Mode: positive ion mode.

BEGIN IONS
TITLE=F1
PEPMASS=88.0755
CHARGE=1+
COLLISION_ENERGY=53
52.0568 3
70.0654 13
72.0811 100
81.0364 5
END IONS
Ion C4H10NO+, likely [M+H]+ of C4H9NO; structure open. Retention time: 26.7 min.

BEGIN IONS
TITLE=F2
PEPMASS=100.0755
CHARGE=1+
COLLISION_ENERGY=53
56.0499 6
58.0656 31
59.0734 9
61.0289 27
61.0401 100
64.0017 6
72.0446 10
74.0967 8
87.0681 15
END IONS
Composition C5H10NO+; not identified further. Some main peaks are unassigned, so the spectrum may be mixed. Retention time: 26.8 min.

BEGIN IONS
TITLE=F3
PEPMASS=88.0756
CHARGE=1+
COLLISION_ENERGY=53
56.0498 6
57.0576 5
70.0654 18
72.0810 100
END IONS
Ion C4H10NO+, likely [M+H]+ of C4H9NO; structure open. Retention time: 26.8 min.

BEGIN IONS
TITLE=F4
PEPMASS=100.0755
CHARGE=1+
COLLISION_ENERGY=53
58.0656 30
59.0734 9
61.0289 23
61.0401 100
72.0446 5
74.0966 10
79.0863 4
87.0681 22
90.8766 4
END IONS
Composition C5H10NO+; not identified further. Some main peaks are unassigned, so the spectrum may be mixed. Retention time: 26.8 min.

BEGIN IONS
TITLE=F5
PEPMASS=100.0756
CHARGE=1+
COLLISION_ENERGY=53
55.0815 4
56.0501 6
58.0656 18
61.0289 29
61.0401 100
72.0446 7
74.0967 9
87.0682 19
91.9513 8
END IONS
Composition C5H10NO+; not identified further. Some main peaks are unassigned, so the spectrum may be mixed. Retention time: 26.9 min.

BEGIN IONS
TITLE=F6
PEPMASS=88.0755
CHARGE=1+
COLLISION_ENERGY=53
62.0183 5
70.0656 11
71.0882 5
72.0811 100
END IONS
Composition C4H10NO+; not identified further. Retention time: 27.1 min.

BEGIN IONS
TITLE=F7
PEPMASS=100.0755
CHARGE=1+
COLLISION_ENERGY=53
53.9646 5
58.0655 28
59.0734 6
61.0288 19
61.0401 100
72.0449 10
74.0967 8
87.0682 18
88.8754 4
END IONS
Composition C5H10NO+; not identified further. Some main peaks are unassigned, so the spectrum may be mixed. Retention time: 27.1 min.

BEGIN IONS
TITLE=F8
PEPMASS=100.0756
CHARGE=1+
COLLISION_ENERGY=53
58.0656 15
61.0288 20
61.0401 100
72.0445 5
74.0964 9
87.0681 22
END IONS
Composition C5H10NO+; not identified further. Some main peaks are unassigned, so the spectrum may be mixed. Retention time: 27.2 min.

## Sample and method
Organism: Rattus norvegicus
Instrument: Thermo Q Exactive Orbitrap
Run details: health: control (group housed); material: serum; dose: 15 mg/kg/day; time: 3 weeks treatment; treatment: fluoxetine; chromatography: HILIC; SeQuant ZIC-HILIC (150 x 2.1mm,5um)
Project: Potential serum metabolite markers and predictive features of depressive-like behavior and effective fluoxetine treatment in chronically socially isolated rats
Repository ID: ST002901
